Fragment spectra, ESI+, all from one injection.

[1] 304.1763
    304.1756 / 18 = C14H26NO6+ (precursor)
    287.1497 / 15 = C14H23O6+ loss of NH3
    199.1685 / 4
    113.0600 / 100 = C6H9O2+
    111.1174 / 4 = C8H15+
    69.0352 / 7
Interpretation: [M+NH4]+ of C14H22O6, probably C=C(C)C(=O)OCCOCCOCCOC(=O)C(=C)C. Class: Carboxylic acids and derivatives. Retention 12.5 min.
Candidates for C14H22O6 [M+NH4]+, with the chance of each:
  0.79 C=C(C)C(=O)OCCOCCOCCOC(=O)C(=C)C
  0.21 other

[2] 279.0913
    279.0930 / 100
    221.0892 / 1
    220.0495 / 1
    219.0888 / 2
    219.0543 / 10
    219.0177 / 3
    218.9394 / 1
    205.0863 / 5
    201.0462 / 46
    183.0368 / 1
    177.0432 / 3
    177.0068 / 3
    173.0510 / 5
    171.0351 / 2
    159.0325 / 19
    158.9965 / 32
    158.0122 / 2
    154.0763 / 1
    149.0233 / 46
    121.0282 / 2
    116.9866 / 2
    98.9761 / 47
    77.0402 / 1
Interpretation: Reads as metal adduct ion. Retention 13.9 min.

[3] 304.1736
    304.1757 / 20 = C14H26NO6+ (precursor)
    287.1482 / 16 = C14H23O6+ loss of NH3
    262.9822 / 2
    199.1683 / 4 = C12H23O2+
    183.9533 / 2
    113.0601 / 100 = C6H9O2+
    111.1184 / 4
    69.0351 / 7
Interpretation: [M+NH4]+ of C14H22O6, probably C=C(C)C(=O)OCCOCCOCCOC(=O)C(=C)C. Class: Carboxylic acids and derivatives. Retention 15.2 min.
Candidates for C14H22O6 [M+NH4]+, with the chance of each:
  0.79 C=C(C)C(=O)OCCOCCOCCOC(=O)C(=C)C
  0.21 other

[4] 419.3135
    419.3157 / 100 = C26H43O4+ (precursor)
    402.3377 / 1
    384.3319 / 2
    384.2831 / 2
    374.9627 / 1
    359.0506 / 2
    359.0265 / 5
    358.9984 / 1
    358.9524 / 17
    358.9035 / 2
    342.3152 / 1
    340.9384 / 4
    332.9953 / 2
    314.9849 / 32
    299.0077 / 4
    293.1746 / 5 = C17H25O4+
    275.1646 / 12 = C17H23O3+
    257.0003 / 4
    256.9686 / 2
    255.9745 / 3
    239.0000 / 4
    237.0829 / 4
    232.9717 / 3
    217.0150 / 4
    195.0374 / 12
    174.1312 / 3
    149.0230 / 58 = C8H5O3+
    127.1476 / 8 = C9H19+
    121.0312 / 1
    116.9701 / 2
    85.1030 / 8
    71.0869 / 11 = C5H11+
    59.0630 / 3
    57.0731 / 5
Interpretation: Tentatively Diisononyl phthalate, CC(C)CCCCCCOC(=O)c1ccccc1C(=O)OCCCCCCC(C)C or a related isomer (C26H42O4, [M+H]+). Class: Benzene and substituted derivatives. Retention 15.3 min.
Candidates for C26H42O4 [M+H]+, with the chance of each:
  0.53 Diisononyl phthalate, CC(C)CCCCCCOC(=O)c1ccccc1C(=O)OCCCCCCC(C)C
  0.07 Bis(3,5,5-trimethylhexyl) phthalate, CC(CCOC(=O)c1ccccc1C(=O)OCCC(C)CC(C)(C)C)CC(C)(C)C
  0.04 Dinonyl phthalate, CCCCCCCCCOC(=O)c1ccccc1C(=O)OCCCCCCCCC
  0.36 other

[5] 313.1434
    313.1446 / 32 = C19H21O4+ (precursor)
    296.1939 / 7
    271.9376 / 4
    269.0351 / 7
    239.0759 / 4
    226.9897 / 3
    205.0851 / 23 = C12H13O3+
    149.0234 / 100 = C8H5O3+
    105.0287 / 6
    91.0553 / 85 = C7H7+
    65.0404 / 3
    59.0631 / 9
Interpretation: Likely Benzyl butyl phthalate, CCCCOC(=O)c1ccccc1C(=O)OCc1ccccc1 or a close isomer (C19H20O4, [M+H]+). Class: Benzene and substituted derivatives. Retention 15.7 min.
Candidates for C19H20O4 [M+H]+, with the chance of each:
  0.44 Benzyl butyl phthalate, CCCCOC(=O)c1ccccc1C(=O)OCc1ccccc1
  0.56 other

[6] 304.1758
    304.1758 / 20 = C14H26NO6+ (precursor)
    287.1495 / 12 = C14H23O6+ loss of NH3
    262.9800 / 4
    199.1699 / 3
    183.9541 / 3
    113.0602 / 100 = C6H9O2+
    111.1180 / 4
    98.9760 / 2
    69.0349 / 7
Interpretation: [M+NH4]+ of C14H22O6, probably C=C(C)C(=O)OCCOCCOCCOC(=O)C(=C)C. Class: Carboxylic acids and derivatives. Retention 16.4 min.
Candidates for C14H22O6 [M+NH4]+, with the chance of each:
  0.79 C=C(C)C(=O)OCCOCCOCCOC(=O)C(=C)C
  0.21 other

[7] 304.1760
    304.1754 / 20 = C14H26NO6+ (precursor)
    287.1471 / 18 = C14H23O6+ loss of NH3
    262.9829 / 3
    212.2381 / 3
    199.1695 / 5 = C12H23O2+
    183.9517 / 5
    113.0604 / 100 = C6H9O2+
    111.1175 / 5 = C8H15+
    98.9754 / 3
    69.0710 / 2
    69.0361 / 8
Interpretation: [M+NH4]+ of C14H22O6, probably C=C(C)C(=O)OCCOCCOCCOC(=O)C(=C)C. Class: Carboxylic acids and derivatives. Retention 16.9 min.
Candidates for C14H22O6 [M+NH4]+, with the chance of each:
  0.79 C=C(C)C(=O)OCCOCCOCCOC(=O)C(=C)C
  0.21 other

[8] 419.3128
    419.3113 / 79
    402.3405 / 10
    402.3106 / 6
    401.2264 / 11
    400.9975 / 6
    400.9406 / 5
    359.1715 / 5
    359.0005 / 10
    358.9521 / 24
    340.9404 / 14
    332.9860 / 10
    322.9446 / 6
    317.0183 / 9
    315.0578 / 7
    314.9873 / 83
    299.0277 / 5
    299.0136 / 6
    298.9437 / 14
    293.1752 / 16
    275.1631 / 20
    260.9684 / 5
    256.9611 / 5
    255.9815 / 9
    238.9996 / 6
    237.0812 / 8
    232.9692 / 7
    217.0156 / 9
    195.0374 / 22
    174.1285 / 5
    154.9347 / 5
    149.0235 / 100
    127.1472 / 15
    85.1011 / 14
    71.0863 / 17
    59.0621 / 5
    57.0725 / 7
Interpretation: By mass alone: 174.1285 C12H16N+, 127.1472 C9H19+, 85.1011 C6H13+, 71.0863 C5H11+. No formula scored well. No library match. Retention 17.2 min.

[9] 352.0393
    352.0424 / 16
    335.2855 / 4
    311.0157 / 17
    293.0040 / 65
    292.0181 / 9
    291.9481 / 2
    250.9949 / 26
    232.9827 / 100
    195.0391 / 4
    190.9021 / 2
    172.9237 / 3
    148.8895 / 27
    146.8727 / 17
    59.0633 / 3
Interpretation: No formula scored well. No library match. Retention 17.2 min.

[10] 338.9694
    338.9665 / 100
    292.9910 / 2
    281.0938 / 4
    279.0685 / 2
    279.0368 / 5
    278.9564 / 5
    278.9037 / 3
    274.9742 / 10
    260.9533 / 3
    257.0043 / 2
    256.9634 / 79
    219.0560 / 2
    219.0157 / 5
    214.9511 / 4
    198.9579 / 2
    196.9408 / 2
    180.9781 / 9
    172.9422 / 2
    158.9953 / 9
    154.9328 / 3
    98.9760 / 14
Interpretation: Reads as inorganic or metal-containing ion. Retention 17.8 min.

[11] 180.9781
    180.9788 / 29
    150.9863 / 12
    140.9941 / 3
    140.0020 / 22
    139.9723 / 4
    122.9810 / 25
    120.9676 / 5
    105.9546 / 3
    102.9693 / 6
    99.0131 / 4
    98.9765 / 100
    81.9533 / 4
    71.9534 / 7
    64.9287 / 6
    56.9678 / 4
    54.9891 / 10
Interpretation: Reads as inorganic or metal-containing ion. Retention 17.8 min.

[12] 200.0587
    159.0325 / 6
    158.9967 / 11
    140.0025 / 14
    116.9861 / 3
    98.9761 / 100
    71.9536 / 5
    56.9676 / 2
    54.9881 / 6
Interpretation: Probably not a sample metabolite as such: calcium adduct ion, CaC7H14NO3+. Retention 17.8 min.

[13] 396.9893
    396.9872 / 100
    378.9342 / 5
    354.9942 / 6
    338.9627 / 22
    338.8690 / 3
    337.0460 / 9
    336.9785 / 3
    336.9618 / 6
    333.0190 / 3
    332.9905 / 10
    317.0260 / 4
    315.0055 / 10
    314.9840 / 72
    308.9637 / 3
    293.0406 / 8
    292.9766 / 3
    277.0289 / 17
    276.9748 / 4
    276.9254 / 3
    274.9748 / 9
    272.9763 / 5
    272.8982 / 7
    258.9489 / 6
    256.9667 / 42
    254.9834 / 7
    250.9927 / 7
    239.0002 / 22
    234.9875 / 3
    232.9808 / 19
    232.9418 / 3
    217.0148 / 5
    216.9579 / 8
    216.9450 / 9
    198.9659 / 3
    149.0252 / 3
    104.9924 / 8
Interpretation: Reads as inorganic or metal-containing ion. This scan alone may not settle the call. Retention 17.8 min.

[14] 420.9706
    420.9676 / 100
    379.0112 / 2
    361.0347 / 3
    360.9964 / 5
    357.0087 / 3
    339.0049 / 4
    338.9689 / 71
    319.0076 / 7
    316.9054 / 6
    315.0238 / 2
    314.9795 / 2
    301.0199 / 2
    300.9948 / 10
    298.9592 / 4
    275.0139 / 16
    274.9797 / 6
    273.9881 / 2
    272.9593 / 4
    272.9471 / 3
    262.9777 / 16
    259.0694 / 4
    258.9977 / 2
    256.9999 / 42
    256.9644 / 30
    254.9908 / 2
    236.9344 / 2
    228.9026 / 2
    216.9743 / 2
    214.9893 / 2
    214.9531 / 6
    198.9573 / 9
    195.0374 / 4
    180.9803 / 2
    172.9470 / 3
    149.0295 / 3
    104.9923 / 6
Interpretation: Reads as inorganic or metal-containing ion. Retention 17.8 min.

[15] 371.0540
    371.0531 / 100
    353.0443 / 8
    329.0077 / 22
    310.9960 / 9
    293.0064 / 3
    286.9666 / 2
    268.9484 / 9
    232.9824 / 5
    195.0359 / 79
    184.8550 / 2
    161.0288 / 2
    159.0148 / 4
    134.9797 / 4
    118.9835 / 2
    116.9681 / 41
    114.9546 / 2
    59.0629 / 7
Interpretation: Reads as metal adduct ion. Retention 17.9 min.

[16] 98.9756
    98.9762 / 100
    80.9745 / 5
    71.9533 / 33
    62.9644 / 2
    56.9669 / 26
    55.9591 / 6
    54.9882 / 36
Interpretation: Reads as inorganic or metal-containing ion. Retention 18.0 min.

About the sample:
Organism: Homo sapiens
Study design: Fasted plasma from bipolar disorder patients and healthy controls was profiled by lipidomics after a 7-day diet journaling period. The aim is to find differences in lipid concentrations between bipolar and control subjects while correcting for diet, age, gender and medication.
Sample: material: fasted plasma; clinical group: bipolar disorder (type I); method: positive mode QTOF
Dataset: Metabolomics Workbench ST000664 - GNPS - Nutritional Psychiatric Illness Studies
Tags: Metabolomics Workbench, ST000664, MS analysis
